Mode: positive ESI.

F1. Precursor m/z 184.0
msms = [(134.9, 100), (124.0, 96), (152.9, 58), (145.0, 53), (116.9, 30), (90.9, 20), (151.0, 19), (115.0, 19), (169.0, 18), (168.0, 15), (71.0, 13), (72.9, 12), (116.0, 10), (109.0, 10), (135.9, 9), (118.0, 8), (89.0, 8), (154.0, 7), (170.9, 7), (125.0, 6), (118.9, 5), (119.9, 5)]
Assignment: Reads as inorganic or metal-containing ion. Retention 2.0 min.

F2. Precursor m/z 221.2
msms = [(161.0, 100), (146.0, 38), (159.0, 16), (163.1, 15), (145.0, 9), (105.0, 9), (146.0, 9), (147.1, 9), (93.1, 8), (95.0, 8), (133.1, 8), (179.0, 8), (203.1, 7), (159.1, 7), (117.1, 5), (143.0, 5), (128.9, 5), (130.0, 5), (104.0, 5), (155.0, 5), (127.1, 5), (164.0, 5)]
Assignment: Ion formula probably C14H21O2+. This spectrum alone may not be enough to confirm it. Retention 3.2 min.

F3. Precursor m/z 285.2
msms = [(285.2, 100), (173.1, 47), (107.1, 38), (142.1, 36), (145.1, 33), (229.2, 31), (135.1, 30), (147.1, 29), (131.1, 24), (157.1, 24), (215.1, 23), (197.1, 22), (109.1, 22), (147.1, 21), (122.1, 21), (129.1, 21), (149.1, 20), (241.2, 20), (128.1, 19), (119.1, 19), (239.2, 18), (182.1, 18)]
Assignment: Ion formula probably C20H29O+. Retention 3.7 min.

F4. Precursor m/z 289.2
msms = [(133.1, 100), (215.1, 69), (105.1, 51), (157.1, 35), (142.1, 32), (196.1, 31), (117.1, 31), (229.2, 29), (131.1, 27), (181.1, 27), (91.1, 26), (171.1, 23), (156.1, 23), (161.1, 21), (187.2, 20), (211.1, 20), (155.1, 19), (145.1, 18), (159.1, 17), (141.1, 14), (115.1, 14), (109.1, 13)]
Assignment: Ion formula probably C18H25O3+. Retention 3.9 min.

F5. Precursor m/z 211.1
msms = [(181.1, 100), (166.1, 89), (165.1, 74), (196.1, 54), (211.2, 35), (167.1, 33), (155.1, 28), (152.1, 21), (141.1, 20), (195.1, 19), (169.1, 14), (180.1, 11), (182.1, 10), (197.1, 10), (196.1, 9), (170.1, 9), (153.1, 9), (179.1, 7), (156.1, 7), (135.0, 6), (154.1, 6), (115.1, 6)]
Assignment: Ion formula probably C16H19+. Retention 4.0 min.

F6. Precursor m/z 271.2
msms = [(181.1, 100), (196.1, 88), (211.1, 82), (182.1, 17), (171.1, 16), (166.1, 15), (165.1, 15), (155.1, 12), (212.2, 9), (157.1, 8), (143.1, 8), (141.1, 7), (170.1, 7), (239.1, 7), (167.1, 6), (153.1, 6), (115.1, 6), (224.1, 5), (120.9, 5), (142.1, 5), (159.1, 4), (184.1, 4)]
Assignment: Ion formula probably C18H23O2+. Retention 4.0 min.

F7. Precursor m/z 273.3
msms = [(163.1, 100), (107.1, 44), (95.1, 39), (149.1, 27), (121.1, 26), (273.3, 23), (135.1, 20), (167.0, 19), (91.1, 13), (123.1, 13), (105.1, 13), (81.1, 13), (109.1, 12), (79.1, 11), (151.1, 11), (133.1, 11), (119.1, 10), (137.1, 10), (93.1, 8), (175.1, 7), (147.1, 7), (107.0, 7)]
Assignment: Ion formula probably C20H33+. Retention 4.2 min.

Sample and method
Instrument: Maxis II HD Bruker q-TOF
Study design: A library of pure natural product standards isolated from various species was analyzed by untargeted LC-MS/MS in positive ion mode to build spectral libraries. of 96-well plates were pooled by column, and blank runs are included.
Run type: standard
Title: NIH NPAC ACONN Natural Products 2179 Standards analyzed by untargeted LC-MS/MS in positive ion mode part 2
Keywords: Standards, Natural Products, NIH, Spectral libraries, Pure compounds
